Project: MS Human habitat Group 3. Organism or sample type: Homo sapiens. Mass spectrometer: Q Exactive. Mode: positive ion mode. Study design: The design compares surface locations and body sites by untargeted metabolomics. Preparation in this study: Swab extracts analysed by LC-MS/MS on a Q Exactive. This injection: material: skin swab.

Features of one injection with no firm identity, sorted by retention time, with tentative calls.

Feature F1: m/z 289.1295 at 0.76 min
[111.0458, 4];[123.0444, 11] [C7H7O2+];[135.0443, 9] [C8H7O2+];[139.0409, 18];[151.0411, 4];[163.0410, 3];[171.1017, 6];[174.1043, 3];[176.1183, 7] [C10H14N3+];[198.0900, 3];[212.0706, 12] [C13H10NO2+ loss of CH7N3O];[230.0607, 4];[230.0811, 64] [C13H12NO3+ loss of CH5N3];[231.0844, 9];[271.1237, 7];[289.1291, 100] [precursor]
ID: Ion C14H17N4O3+, likely [M+H]+ of C14H16N4O3; structure open.

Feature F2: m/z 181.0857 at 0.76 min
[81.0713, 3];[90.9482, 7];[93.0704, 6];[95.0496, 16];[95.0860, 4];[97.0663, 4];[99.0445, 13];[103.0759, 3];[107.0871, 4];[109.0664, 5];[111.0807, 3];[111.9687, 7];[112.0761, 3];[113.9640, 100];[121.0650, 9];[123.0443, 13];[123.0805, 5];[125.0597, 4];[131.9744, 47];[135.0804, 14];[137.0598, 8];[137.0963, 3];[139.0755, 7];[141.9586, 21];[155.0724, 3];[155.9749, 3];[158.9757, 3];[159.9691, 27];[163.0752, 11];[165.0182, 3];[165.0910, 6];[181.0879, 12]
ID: Ion formula probably C10H13O3+. May be an in-source fragment. Much of the strong signal is not assigned to this ion.

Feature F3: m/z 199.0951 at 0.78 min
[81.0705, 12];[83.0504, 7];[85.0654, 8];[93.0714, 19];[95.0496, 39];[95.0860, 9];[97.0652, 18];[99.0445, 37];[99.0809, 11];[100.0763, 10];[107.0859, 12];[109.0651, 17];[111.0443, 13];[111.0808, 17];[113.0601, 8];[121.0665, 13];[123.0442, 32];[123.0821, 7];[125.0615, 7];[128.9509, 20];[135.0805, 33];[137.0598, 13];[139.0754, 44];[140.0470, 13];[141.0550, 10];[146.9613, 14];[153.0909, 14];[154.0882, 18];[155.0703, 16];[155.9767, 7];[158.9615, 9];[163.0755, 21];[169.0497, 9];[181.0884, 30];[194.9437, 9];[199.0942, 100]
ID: Neutral losses: 2 H2O to 163.0755, CH2O2 to 153.0909, C2H4O2 to 139.0754, CH2O2 + H2O to 135.0805. Low-mass fragments fit 141.0550 C7H9O3+, 123.0442 C7H7O2+, 113.0601 C6H9O2+, 111.0808 C7H11O+, 111.0443 C6H7O2+, 109.0651 C7H9O+, 107.0859 C8H11+, 99.0809 C6H11O+, 99.0445 C5H7O2+, 97.0652 C6H9O+, 95.0860 C7H11+, 95.0496 C6H7O+, 85.0654 C5H9O+.

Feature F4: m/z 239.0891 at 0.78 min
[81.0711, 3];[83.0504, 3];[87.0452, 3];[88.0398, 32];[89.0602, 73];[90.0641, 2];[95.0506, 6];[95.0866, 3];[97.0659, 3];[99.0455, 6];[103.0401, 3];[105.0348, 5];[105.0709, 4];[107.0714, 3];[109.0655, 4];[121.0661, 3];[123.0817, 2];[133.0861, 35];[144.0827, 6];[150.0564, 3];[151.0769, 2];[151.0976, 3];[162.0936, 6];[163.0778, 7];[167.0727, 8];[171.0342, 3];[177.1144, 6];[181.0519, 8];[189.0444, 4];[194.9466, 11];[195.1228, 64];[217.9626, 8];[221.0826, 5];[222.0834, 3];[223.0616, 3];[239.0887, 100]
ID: Ion formula probably C10H16NaO5+. Another ion of the same compound would help confirm this.

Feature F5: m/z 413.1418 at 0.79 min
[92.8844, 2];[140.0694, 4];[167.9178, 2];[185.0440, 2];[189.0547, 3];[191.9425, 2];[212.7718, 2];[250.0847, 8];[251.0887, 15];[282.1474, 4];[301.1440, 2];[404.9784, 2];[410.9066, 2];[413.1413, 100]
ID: Ion C17H26NaO10+, likely [M+Na]+ of C17H26O10; structure open.

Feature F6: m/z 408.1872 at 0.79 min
[89.0603, 8] [C4H9O2+];[133.0877, 6];[167.0702, 100] [C9H11O3+];[168.0762, 10];[193.0884, 4];[211.0968, 15] [C11H15O4+];[229.1079, 9] [C11H17O5+];[239.1524, 6];[283.1798, 10];[284.2113, 5]
ID: Ion C17H30NO10+, likely [M+NH4]+ of C17H26O10; structure open. This scan alone may not settle the call.
Candidates for C17H26O10 [M+NH4]+, with the chance of each: COc1cc(CC(O)CO)cc(OC)c1OC1OC(CO)C(O)C(O)C1O, p=0.47; Todatriol glucoside, COc1cc(CC(O)COC2OC(CO)C(O)C(O)C2O)cc(O)c1OC, p=0.09; COc1cc(CC(O)COC2OC(CO)C(O)C(O)C2O)cc(OC)c1O, p=0.06; none of these, p=0.38

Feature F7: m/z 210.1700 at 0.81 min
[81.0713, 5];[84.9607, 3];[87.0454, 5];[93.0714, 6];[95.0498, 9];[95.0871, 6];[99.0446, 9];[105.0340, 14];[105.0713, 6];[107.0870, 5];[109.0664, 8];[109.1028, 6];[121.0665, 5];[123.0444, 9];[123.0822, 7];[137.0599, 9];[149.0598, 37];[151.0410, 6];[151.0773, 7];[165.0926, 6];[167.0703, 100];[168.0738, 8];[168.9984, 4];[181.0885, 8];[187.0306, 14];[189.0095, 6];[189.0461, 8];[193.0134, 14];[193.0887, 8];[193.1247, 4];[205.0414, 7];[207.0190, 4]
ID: No confident match or formula.

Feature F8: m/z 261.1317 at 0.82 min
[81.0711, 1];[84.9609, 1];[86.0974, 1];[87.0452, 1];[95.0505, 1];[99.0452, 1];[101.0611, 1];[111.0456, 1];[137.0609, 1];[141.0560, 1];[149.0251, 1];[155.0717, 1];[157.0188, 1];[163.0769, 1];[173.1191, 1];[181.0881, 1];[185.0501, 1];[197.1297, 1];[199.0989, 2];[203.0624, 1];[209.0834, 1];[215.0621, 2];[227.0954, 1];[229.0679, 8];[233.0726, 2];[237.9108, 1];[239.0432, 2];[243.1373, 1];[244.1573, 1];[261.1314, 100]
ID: Ion formula C10H22NaO6+; adduct and structure open. Another ion of the same compound would help confirm this.

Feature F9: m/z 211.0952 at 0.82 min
[81.0712, 6];[93.0713, 5];[95.0496, 10] [C6H7O+];[95.0871, 9];[99.0446, 8] [C5H7O2+];[105.0351, 13];[107.0870, 5];[109.0652, 8] [C7H9O+];[109.1028, 4];[111.0820, 5];[121.0664, 6];[123.0443, 10] [C7H7O2+ loss of C4H8O2];[123.0816, 3];[125.0614, 8];[133.1028, 4];[137.0600, 12] [C8H9O2+ loss of C3H6O2];[149.0598, 36] [C9H9O2+ loss of C2H6O2];[151.0393, 11] [C8H7O3+ loss of C3H8O];[151.0774, 6];[153.0565, 6];[153.0930, 6];[165.0571, 6];[167.0703, 100] [C9H11O3+ loss of C2H4O];[168.0745, 10];[181.0885, 6];[187.0308, 6];[189.0097, 7];[189.0458, 6];[193.0133, 16];[193.0882, 6];[211.0945, 43] [precursor]
ID: Ion formula probably C11H15O4+. This spectrum alone may not be enough to confirm it.

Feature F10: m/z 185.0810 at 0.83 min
[79.0548, 40] [C6H7+];[81.0705, 49] [C6H9+];[85.0289, 27] [C4H5O2+];[85.0654, 27] [C5H9O+];[87.0446, 29] [C4H7O2+ loss of C5H6O2];[93.0704, 26] [C7H9+ loss of C2H4O4];[95.0496, 28] [C6H7O+ loss of C3H6O3];[95.0870, 26];[96.0813, 50];[97.0652, 58] [C6H9O+ loss of C3H4O3];[98.0605, 51];[99.0820, 28];[102.0917, 55];[107.0871, 24];[109.0651, 61] [C7H9O+ loss of C2H4O3];[111.0807, 23] [C7H11O+ loss of C2H2O3];[113.0977, 24];[114.0916, 39];[117.9800, 26];[121.0651, 51] [C8H9O+ loss of CH2O2 + H2O];[123.0807, 39];[125.0598, 100] [C7H9O2+ loss of C2H4O2];[125.0979, 23];[127.0755, 32] [C7H11O2+ loss of C2H2O2];[128.9509, 22];[139.0754, 46] [C8H11O2+ loss of CH2O2];[141.0549, 39] [C7H9O3+ loss of C2H4O];[141.0910, 56] [C8H13O2+ loss of CO2];[149.0618, 34];[153.0547, 42] [C8H9O3+ loss of CH4O];[163.9402, 40];[166.0887, 40];[167.0727, 26];[168.1042, 32];[181.9535, 22];[185.0810, 37] [precursor]
ID: Ion C9H13O4+, likely [M+H]+ of C9H12O4; structure open.
Candidates for C9H12O4 [M+H]+, with the chance of each: Vanylglycol, COc1cc(C(O)CO)ccc1O, p=0.15; none of these, p=0.85

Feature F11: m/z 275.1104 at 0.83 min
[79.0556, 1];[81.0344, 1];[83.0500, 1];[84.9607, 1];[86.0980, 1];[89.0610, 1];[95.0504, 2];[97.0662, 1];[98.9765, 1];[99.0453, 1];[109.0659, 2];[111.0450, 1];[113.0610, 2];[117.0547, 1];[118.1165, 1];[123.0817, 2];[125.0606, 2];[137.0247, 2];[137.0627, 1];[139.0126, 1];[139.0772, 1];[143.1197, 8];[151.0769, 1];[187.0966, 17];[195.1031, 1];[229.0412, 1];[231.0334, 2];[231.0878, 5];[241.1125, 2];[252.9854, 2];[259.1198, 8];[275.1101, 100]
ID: Ion formula probably C10H20NaO7+.

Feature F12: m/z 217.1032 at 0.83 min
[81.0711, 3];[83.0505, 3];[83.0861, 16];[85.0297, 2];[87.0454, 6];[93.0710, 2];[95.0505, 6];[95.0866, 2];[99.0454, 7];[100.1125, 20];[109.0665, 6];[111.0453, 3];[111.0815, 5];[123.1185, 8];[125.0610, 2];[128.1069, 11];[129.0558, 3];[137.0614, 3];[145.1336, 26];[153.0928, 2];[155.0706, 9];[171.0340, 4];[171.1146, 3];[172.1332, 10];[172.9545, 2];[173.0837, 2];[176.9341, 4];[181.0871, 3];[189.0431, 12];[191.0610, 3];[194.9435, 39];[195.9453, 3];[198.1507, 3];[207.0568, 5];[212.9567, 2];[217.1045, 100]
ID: Unknown.

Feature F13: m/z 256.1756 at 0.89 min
[81.0713, 5];[89.0603, 100] [C4H9O2+ from *CCOCCO];[90.0636, 6];[123.1170, 19] [C9H15+];[133.0860, 71];[134.0911, 7];[151.0986, 6];[177.1124, 10] [C8H17O4+ from *CCOCCOCCOCCO];[195.1254, 4];[239.1136, 3];[239.1272, 5];[239.1489, 78] [C10H23O6+ loss of NH3];[240.1530, 11]
ID: Likely pentaethylene glycol, OCCOCCOCCOCCOCCO (C10H22O6, [M+NH4]+).
Candidates for C10H22O6 [M+NH4]+, with the chance of each: pentaethylene glycol, OCCOCCOCCOCCOCCO, p=0.89; none of these, p=0.11

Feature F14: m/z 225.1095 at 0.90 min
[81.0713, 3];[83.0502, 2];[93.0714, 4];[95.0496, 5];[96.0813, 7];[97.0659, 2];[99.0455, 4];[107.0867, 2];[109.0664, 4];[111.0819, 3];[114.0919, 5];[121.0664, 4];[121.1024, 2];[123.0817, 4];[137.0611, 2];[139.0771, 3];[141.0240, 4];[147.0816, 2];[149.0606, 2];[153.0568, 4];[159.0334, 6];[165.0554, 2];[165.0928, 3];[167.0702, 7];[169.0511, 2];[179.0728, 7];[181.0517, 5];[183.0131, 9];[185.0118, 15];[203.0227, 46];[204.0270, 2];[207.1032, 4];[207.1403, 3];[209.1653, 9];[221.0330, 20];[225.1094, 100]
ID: Ion C10H18NaO4+, likely [M+Na]+ of C10H18O4; structure open.

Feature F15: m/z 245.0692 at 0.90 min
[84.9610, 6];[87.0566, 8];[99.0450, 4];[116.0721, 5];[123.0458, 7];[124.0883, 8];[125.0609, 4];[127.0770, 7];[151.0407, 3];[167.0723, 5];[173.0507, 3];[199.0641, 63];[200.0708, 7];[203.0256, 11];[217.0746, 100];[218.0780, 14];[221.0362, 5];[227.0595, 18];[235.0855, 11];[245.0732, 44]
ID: Reads as metal adduct ion.
